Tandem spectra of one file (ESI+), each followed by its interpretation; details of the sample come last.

dict(spectrum_id="S1", pepmass=253.1186, z="1+", m_z=[162.0552, 163.0585, 190.0501, 191.0534, 208.0607, 209.0643], intensity=[100, 10, 31, 4, 46, 5], annotation=["C9H8NO2+ (C3H9NO2 lost)", "", "C10H8NO3+ (C2H9NO lost)", "", "C10H10NO4+ (C2H7N lost)", ""])
-> Likely formula C12H13NO4 ([M+NH4]+, ion C12H17N2O4+). Confidence 0.85. Elutes at 114 s.

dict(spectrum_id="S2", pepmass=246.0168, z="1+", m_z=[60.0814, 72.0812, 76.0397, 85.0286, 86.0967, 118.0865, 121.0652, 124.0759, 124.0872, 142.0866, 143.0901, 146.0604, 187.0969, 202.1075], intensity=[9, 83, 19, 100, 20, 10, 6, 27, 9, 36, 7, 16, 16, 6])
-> Tentative composition C10H9KNO4+. Another ion of the same compound would help confirm this. Elutes at 114 s.

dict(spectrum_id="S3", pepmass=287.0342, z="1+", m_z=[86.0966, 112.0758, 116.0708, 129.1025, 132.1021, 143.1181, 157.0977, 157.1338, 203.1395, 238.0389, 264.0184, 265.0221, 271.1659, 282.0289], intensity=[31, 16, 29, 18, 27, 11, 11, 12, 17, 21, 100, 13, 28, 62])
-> By mass alone: 112.0758 C6H10NO+, 86.0966 C5H12N+. Often a marker: 86.0966 (leucine or isoleucine immonium); isomers are possible. Elutes at 115 s.

dict(spectrum_id="S4", pepmass=238.0714, z="1+", m_z=[59.0497, 79.0545, 89.0599, 105.0337, 106.0653, 107.0493, 107.0686, 132.0447, 135.0442, 149.0600, 162.0551, 163.0756, 192.0657, 193.0689], intensity=[15, 5, 6, 46, 100, 11, 7, 16, 34, 21, 11, 28, 88, 9], annotation=["C3H7O+", "C6H7+", "", "C7H5O+", "C7H8N+", "C7H7O+", "", "C8H6NO+", "C8H7O2+", "C9H9O2+ (C2H3NO3 lost)", "C9H8NO2+ (C2H4O3 lost)", "C10H11O2+ (CHNO3 lost)", "C10H10NO3+ (CH2O2 lost)", ""])
-> [M+H]+ of C11H11NO5; best candidate, uncertain: 3-[[carboxy(phenyl)methyl]amino]-3-oxopropanoic acid, O=C(O)CC(=O)NC(C(=O)O)c1ccccc1. Confidence 0.69. Elutes at 115 s.
Possible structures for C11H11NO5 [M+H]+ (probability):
- 3-[[carboxy(phenyl)methyl]amino]-3-oxopropanoic acid, O=C(O)CC(=O)NC(C(=O)O)c1ccccc1: 69%
- none of these: 31%

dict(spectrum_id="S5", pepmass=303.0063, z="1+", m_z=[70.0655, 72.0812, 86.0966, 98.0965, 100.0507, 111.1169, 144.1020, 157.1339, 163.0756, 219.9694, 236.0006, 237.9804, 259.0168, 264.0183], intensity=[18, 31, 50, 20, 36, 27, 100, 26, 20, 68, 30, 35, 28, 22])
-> Neutral losses: CO2 to 259.0168. By mass alone: 100.0507 C3H6N3O+, 98.0965 C6H12N+, 86.0966 C5H12N+, 72.0812 C4H10N+, 70.0655 C4H8N+. Often a marker: 86.0966 (leucine or isoleucine immonium), 70.0655 (proline immonium); isomers are possible. Elutes at 115 s.

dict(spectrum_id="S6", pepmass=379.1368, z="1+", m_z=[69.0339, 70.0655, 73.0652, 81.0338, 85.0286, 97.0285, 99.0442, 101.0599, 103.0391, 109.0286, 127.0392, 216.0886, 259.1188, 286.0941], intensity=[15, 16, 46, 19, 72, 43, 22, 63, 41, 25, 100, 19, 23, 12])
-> By mass alone: 127.0392 C6H7O3+, 109.0286 C6H5O2+, 103.0391 C4H7O3+, 101.0599 C5H9O2+, 99.0442 C5H7O2+, 97.0285 C5H5O2+, 85.0286 C4H5O2+, 81.0338 C5H5O+, 73.0652 C4H9O+, 70.0655 C4H8N+, 69.0339 C4H5O+. Often a marker: 70.0655 (proline immonium); isomers are possible. Elutes at 116 s.

dict(spectrum_id="S7", pepmass=319.1512, z="1+", m_z=[70.0655, 86.0965, 114.0914, 146.0602, 147.0443, 231.0769, 233.1402, 245.0923, 259.1192, 277.1299, 278.1336, 302.1252, 303.1283, 319.1514], intensity=[10, 9, 7, 15, 11, 11, 10, 8, 27, 100, 13, 54, 7, 100], annotation=["C4H8N+", "C5H12N+", "C6H12NO+", "C9H8NO+", "C9H7O2+", "C12H11N2O3+ (C2H8N4 lost)", "C12H17N4O+ (C2H2N2O2 lost)", "", "C13H15N4O2+ (CH4N2O lost)", "C13H17N4O3+ (CH2N2 lost)", "", "C14H16N5O3+ (NH3 lost)", "", "C14H19N6O3+ precursor"])
-> Tentative composition C14H19N6O3+. A better scan would help confirm this. Confidence 0.72. Elutes at 117 s.

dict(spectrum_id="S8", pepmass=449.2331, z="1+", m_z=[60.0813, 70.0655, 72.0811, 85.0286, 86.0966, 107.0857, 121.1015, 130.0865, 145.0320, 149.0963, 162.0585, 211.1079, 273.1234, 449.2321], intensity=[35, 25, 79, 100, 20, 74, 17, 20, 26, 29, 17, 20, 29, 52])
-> By mass alone: 149.0963 C10H13O+, 130.0865 C6H12NO2+, 121.1015 C9H13+, 107.0857 C8H11+, 86.0966 C5H12N+, 85.0286 C4H5O2+, 72.0811 C4H10N+, 70.0655 C4H8N+, 60.0813 C3H10N+. Often a marker: 86.0966 (leucine or isoleucine immonium), 85.0286 (the acylcarnitine marker), 70.0655 (proline immonium); isomers are possible. Elutes at 117 s.

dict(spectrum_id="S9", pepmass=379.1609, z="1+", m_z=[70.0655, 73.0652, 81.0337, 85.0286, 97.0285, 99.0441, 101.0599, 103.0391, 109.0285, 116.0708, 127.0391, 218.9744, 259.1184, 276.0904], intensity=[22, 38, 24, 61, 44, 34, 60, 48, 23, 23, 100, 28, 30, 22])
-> By mass alone: 127.0391 C6H7O3+, 116.0708 C5H10NO2+, 109.0285 C6H5O2+, 103.0391 C4H7O3+, 101.0599 C5H9O2+, 99.0441 C5H7O2+, 97.0285 C5H5O2+, 85.0286 C4H5O2+, 81.0337 C5H5O+, 73.0652 C4H9O+, 70.0655 C4H8N+. Often a marker: 70.0655 (proline immonium); isomers are possible. Elutes at 117 s.

dict(spectrum_id="S10", pepmass=308.1964, z="1+", m_z=[72.0811, 84.0447, 84.0810, 86.0966, 130.0501, 145.0286, 146.0603, 175.1229, 177.0549, 220.1812, 245.0929, 264.2073, 292.1658, 308.1970], intensity=[12, 8, 9, 16, 20, 15, 15, 12, 70, 9, 9, 8, 45, 100], annotation=["C4H10N+", "C4H6NO+", "C5H10N+", "C5H12N+", "C5H8NO3+", "C9H5O2+", "C9H8NO+", "C11H15N2+", "C10H9O3+", "C13H22N3+ (C3H4O3 lost)", "", "C15H26N3O+ (CO2 lost)", "C15H22N3O3+ (CH4 lost)", "C16H26N3O3+ precursor"])
-> Tentative composition C16H26N3O3+. A better scan would help confirm this. Confidence 0.54. Elutes at 117 s.

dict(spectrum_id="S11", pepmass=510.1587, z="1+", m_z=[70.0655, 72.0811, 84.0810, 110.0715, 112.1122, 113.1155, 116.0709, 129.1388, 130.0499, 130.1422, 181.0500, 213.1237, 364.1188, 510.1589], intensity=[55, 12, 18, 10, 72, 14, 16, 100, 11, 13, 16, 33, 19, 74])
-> By mass alone: 130.0499 C5H8NO3+, 129.1388 C7H17N2+, 116.0709 C5H10NO2+, 112.1122 C7H14N+, 110.0715 C5H8N3+, 84.0810 C5H10N+, 72.0811 C4H10N+, 70.0655 C4H8N+. Often a marker: 84.0810 (lysine or pipecolate immonium), 70.0655 (proline immonium); isomers are possible. Elutes at 118 s.

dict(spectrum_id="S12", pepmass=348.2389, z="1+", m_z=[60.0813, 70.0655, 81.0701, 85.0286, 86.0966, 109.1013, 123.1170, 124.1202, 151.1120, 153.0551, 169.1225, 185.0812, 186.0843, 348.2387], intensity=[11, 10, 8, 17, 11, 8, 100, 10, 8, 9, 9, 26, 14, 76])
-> Candidate ion formulas, none certain: C17H34NO6+, score 0.57. Under C17H34NO6+: assigned ions: 185.0812 C9H13O4+, 169.1225 C10H17O2+, 153.0551 C8H9O3+, 151.1120 C10H15O+, 123.1170 C9H15+, 109.1013 C8H13+, 85.0286 C4H5O2+, 81.0701 C6H9+. Elutes at 118 s.

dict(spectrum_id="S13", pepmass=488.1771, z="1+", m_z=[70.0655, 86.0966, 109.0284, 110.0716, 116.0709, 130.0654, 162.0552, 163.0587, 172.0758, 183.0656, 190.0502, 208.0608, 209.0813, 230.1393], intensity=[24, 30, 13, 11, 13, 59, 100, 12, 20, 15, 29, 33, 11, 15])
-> By mass alone: 130.0654 C9H8N+, 116.0709 C5H10NO2+, 110.0716 C5H8N3+, 109.0284 C6H5O2+, 86.0966 C5H12N+, 70.0655 C4H8N+. Often a marker: 130.0654 (indole methylene), 70.0655 (proline immonium); isomers are possible. Elutes at 119 s.

dict(spectrum_id="S14", pepmass=300.1559, z="1+", m_z=[70.0656, 85.0399, 86.0966, 89.0598, 90.0551, 109.0286, 113.0347, 116.0708, 133.0863, 141.1024, 158.1179, 169.0975, 211.1080, 212.1116], intensity=[9, 8, 15, 15, 8, 6, 11, 12, 9, 16, 6, 41, 100, 10], annotation=["C4H8N+", "C3H5N2O+", "C5H12N+", "C4H9O2+", "C3H8NO2+", "C6H5O2+", "C4H5N2O2+", "C5H10NO2+", "C6H13O3+", "C7H13N2O+", "C8H16NO2+", "C8H13N2O2+", "C10H15N2O3+ (C3H7NO2 lost)", ""])
-> Likely formula C13H21N3O5 ([M+H]+, ion C13H22N3O5+). A better scan would help confirm this. Confidence 0.80. Elutes at 119 s.

dict(spectrum_id="S15", pepmass=655.3348, z="1+", m_z=[84.0810, 98.0966, 100.0758, 112.1123, 119.0494, 120.0572, 129.1389, 147.0443, 155.1181, 204.1022, 229.2028, 251.0703, 265.0863, 266.0897], intensity=[9, 15, 17, 24, 27, 18, 19, 47, 55, 8, 11, 14, 100, 17], annotation=["C5H10N+", "C6H12N+", "C5H10NO+", "C7H14N+", "C8H7O+", "C8H8O+•", "C7H17N2+", "C9H7O2+", "C8H15N2O+", "C12H14NO2+", "C11H25N4O+", "C16H11O3+", "C17H13O3+", ""])
-> Tentative composition C34H47N4O9+. Confidence 0.77. Elutes at 119 s.

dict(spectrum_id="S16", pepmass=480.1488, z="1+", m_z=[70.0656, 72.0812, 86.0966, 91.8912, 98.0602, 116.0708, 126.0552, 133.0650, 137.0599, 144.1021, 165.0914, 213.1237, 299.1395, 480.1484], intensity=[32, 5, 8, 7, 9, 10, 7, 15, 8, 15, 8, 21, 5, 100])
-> By mass alone: 165.0914 C10H13O2+, 144.1021 C7H14NO2+, 137.0599 C8H9O2+, 126.0552 C6H8NO2+, 116.0708 C5H10NO2+, 98.0602 C5H8NO+, 86.0966 C5H12N+, 72.0812 C4H10N+, 70.0656 C4H8N+. Often a marker: 86.0966 (leucine or isoleucine immonium), 70.0656 (proline immonium); isomers are possible. Elutes at 120 s.

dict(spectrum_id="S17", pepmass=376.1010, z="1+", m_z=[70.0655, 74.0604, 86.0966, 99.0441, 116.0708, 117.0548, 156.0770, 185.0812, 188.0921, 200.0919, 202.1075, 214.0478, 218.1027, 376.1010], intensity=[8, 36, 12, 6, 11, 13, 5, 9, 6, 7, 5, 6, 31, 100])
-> Neutral losses: C6H10O5 to 214.0478. By mass alone: 156.0770 C6H10N3O2+, 117.0548 C5H9O3+, 116.0708 C5H10NO2+, 99.0441 C5H7O2+, 86.0966 C5H12N+, 74.0604 C3H8NO+, 70.0655 C4H8N+. Often a marker: 86.0966 (leucine or isoleucine immonium), 70.0655 (proline immonium); isomers are possible. Candidate ion formulas, none certain: C16H19NNaO8+, score 0.30; C11H23NO11P+, score 0.16. Elutes at 120 s.

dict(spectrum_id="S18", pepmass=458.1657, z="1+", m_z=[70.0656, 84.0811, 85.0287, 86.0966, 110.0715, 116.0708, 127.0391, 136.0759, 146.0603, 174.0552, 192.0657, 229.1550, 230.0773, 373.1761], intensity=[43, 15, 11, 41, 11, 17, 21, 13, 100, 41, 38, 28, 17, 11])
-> By mass alone: 136.0759 C8H10NO+, 127.0391 C6H7O3+, 116.0708 C5H10NO2+, 110.0715 C5H8N3+, 86.0966 C5H12N+, 85.0287 C4H5O2+, 84.0811 C5H10N+, 70.0656 C4H8N+. Often a marker: 70.0656 (proline immonium); isomers are possible. Elutes at 121 s.

dict(spectrum_id="S19", pepmass=323.1727, z="1+", m_z=[70.0656, 84.0811, 114.1028, 121.0651, 129.1136, 145.0287, 162.0553, 177.0549, 178.0581, 193.0498, 264.1235, 305.1617, 306.1812, 323.1727], intensity=[12, 7, 6, 8, 14, 22, 45, 100, 16, 18, 11, 21, 6, 62], annotation=["C4H8N+", "C5H10N+", "C5H12N3+", "C8H9O+", "C5H13N4+", "C9H5O2+", "C9H8NO2+", "C10H9O3+", "", "C10H9O4+", "C14H18NO4+ (CH5N3 lost)", "C15H21N4O3+ (H2O lost)", "", "C15H23N4O4+ precursor"])
-> Likely formula C15H22N4O4 ([M+H]+, ion C15H23N4O4+). Confidence 0.89. Elutes at 122 s.

dict(spectrum_id="S20", pepmass=320.1253, z="1+", m_z=[120.0810, 137.0600, 146.0603, 151.0756, 155.0453, 159.0917, 166.0865, 177.0550, 181.0862, 188.0708, 205.0974, 274.1191, 276.2075, 303.1460], intensity=[100, 38, 16, 19, 20, 11, 22, 11, 58, 42, 12, 14, 10, 12], annotation=["C8H10N+", "C8H9O2+", "C9H8NO+", "C9H11O2+", "C6H7N2O3+", "C10H11N2+", "C9H12NO2+", "C10H9O3+", "C10H13O3+", "C11H10NO2+", "C11H13N2O2+", "C14H16N3O3+ (CH2O2 lost)", "", ""])
-> [M+H]+ of C15H17N3O5; a weak lead is aspartyltryptophan, NC(CC(=O)O)C(=O)NC(Cc1c[nH]c2ccccc12)C(=O)O or something close to it. Confidence 0.50. Elutes at 123 s.
Possible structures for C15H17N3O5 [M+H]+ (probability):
- aspartyltryptophan, NC(CC(=O)O)C(=O)NC(Cc1c[nH]c2ccccc12)C(=O)O: 6%
- NC(CC(=O)NC(Cc1c[nH]c2ccccc12)C(=O)O)C(=O)O: 4%
- none of these: 90%

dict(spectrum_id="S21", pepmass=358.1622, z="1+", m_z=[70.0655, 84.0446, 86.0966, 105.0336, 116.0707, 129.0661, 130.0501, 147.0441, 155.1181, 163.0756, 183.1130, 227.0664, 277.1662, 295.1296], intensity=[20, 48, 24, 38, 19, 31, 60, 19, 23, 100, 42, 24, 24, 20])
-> By mass alone: 155.1181 C8H15N2O+, 130.0501 C5H8NO3+, 129.0661 C5H9N2O2+, 116.0707 C5H10NO2+, 86.0966 C5H12N+, 84.0446 C4H6NO+, 70.0655 C4H8N+. Often a marker: 86.0966 (leucine or isoleucine immonium), 84.0446 (glutamate or glutamine fragment), 70.0655 (proline immonium); isomers are possible. Candidate ion formulas, none certain: C15H24N3O7+, score 0.42. Elutes at 123 s.

dict(spectrum_id="S22", pepmass=540.2440, z="1+", m_z=[70.0654, 100.0757, 110.0715, 116.0707, 166.0612, 181.0498, 222.0876, 239.1141, 283.1406, 284.1435, 311.1360, 379.1006, 424.2198, 540.2430], intensity=[13, 13, 47, 13, 16, 100, 18, 34, 69, 11, 14, 34, 11, 14], annotation=["C4H8N+", "C5H10NO+", "C5H8N3+", "C5H10NO2+", "C7H8N3O2+", "C9H9O4+", "C10H12N3O3+", "C10H15N4O3+", "C12H19N4O4+", "", "C13H19N4O5+", "", "C19H30N5O6+", "C25H35N5NaO7+ precursor"])
-> Likely formula C25H35N5O7 ([M+Na]+, ion C25H35N5NaO7+). A better scan would help confirm this. Confidence 0.84. Elutes at 124 s.
Possible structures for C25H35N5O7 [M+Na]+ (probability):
- O=C1CCC(C(=O)N2CCCC2C(=O)N2CCCC2C(=O)N2CCCC2C(=O)N2CCCC2C(=O)O)N1 (in silico): 14%
- none of these: 86%

dict(spectrum_id="S23", pepmass=334.2130, z="1+", m_z=[70.0656, 72.0812, 86.0966, 100.0759, 138.0552, 146.0603, 147.0443, 149.0598, 150.0634, 153.0549, 188.1760, 195.0655, 270.1239, 334.2131], intensity=[28, 45, 49, 50, 42, 58, 100, 30, 31, 50, 70, 71, 29, 74], annotation=["C4H8N+", "C4H10N+", "C5H12N+", "C5H10NO+", "C7H8NO2+", "C9H8NO+", "C9H7O2+", "C9H9O2+", "", "C8H9O3+", "C9H22N3O+", "", "", "C18H28N3O3+ precursor"])
-> Likely formula C18H27N3O3 ([M+H]+, ion C18H28N3O3+). Confidence 0.85. Elutes at 125 s.
Possible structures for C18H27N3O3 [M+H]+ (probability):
- CC(=O)NCCCNCCCCNC(=O)C=Cc1ccc(O)cc1 (in silico): 12%
- none of these: 88%

dict(spectrum_id="S24", pepmass=339.1084, z="1+", m_z=[85.0287, 126.0552, 130.0654, 145.0287, 162.0553, 163.0393, 163.0585, 166.0502, 177.0549, 178.0582, 297.1449], intensity=[5, 6, 8, 14, 21, 6, 3, 3, 100, 10, 5], annotation=["C4H5O2+", "", "", "C9H5O2+", "", "C9H7O3+", "", "", "C10H9O3+", "", ""])
-> [M+H-H2O]+ of C16H20O9; a weak lead is COc1cc(C=CC(=O)OC2C(O)OC(CO)C(O)C2O)ccc1O or something close to it. Confidence 0.51. Elutes at 125 s.

dict(spectrum_id="S25", pepmass=355.1512, z="1+", m_z=[70.0655, 84.0810, 86.0966, 116.0708, 130.0654, 131.0687, 131.1069, 133.1014, 137.0601, 146.0604, 176.0710, 177.0546, 180.0883, 181.0917], intensity=[13, 15, 10, 12, 100, 9, 9, 7, 7, 7, 24, 8, 39, 6], annotation=["C4H8N+", "C5H10N+", "C5H12N+", "C5H10NO2+", "C9H8N+", "", "C7H15O2+", "C10H13+", "C8H9O2+", "C9H8NO+", "C10H10NO2+", "C10H9O3+", "", ""])
-> Likely formula C16H19NO7 ([M+NH4]+, ion C16H23N2O7+). Confidence 0.79. Elutes at 126 s.
Possible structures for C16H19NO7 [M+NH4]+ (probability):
- 1-DL-(Indole-3-acetyl)-myo-inositol, O=C(Cc1c[nH]c2ccccc12)OC1C(O)C(O)C(O)C(O)C1O: 35%
- (2,3,4,5,6-pentahydroxycyclohexyl) 2-(1H-indol-2-yl)acetate, O=C(Cc1cc2ccccc2[nH]1)OC1C(O)C(O)C(O)C(O)C1O: 3%
- none of these: 62%

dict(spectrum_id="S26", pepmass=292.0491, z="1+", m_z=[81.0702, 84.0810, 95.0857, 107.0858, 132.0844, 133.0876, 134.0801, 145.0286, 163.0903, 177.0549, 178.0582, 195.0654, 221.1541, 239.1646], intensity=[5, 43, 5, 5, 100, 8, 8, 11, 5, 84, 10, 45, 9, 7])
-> Tentative composition C10H14NO7S+. Elutes at 127 s.

dict(spectrum_id="S27", pepmass=315.1201, z="1+", m_z=[70.0655, 105.0337, 125.0348, 149.0600, 150.0633, 151.0504, 163.0504, 169.0610, 170.0813, 179.0454, 191.0453, 198.0763, 209.0560, 268.1297], intensity=[26, 13, 18, 100, 8, 14, 8, 42, 12, 58, 49, 9, 25, 10], annotation=["C4H8N+", "C7H5O+", "C5H5N2O2+", "C9H9O2+", "", "C7H7N2O2+", "C8H7N2O2+", "C7H9N2O3+", "C8H12NO3+", "C8H7N2O3+", "", "C9H12NO4+", "C9H9N2O4+", ""])
-> Likely formula C13H18N2O7 ([M+H]+, ion C13H19N2O7+). A better scan would help confirm this. Confidence 0.71. Elutes at 128 s.

dict(spectrum_id="S28", pepmass=366.1706, z="1+", m_z=[58.0657, 70.0655, 83.0494, 84.0810, 86.0966, 120.0810, 121.0650, 138.0553, 162.0552, 177.0546, 221.1287, 246.1129, 289.0820, 366.1702], intensity=[13, 14, 27, 24, 18, 21, 97, 24, 20, 12, 23, 33, 12, 100], annotation=["C3H8N+", "C4H8N+", "C5H7O+", "C5H10N+", "C5H12N+", "C8H10N+", "C8H9O+", "C7H8NO2+", "C9H8NO2+", "C10H9O3+", "", "C14H16NO3+", "", "C22H24NO4+ precursor"])
-> Tentative composition C22H24NO4+. Confidence 0.78. Elutes at 129 s.

dict(spectrum_id="S29", pepmass=510.2189, z="1+", m_z=[69.0339, 70.0656, 71.0496, 83.0494, 85.0286, 129.0549, 129.1388, 153.0549, 170.0576, 185.0811, 186.0844, 197.0812, 209.0813, 277.1077], intensity=[10, 11, 26, 5, 37, 17, 4, 19, 5, 100, 9, 5, 4, 9], annotation=["C4H5O+", "", "C4H7O+", "C5H7O+", "C4H5O2+", "C6H9O3+", "", "C8H9O3+", "", "C9H13O4+", "", "C10H13O4+", "C11H13O4+", "C15H17O5+"])
-> [M+NH4]+ of C21H32O13; a weak lead is COc1cc(OC2OC(CO)C(O)C(O)C2OC2OC(C)C(O)C(O)C2O)cc(OC)c1OC or something close to it. Confidence 0.52. Elutes at 129 s.

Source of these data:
Species: Mus musculus
Mass spectrometer: Q Exactive
Material: feces
Method: C18 positive mode DDA Q Exactive
Title: Maternal Infant Mouse Antibiotics
Keywords: antibiotics, milk
MassIVE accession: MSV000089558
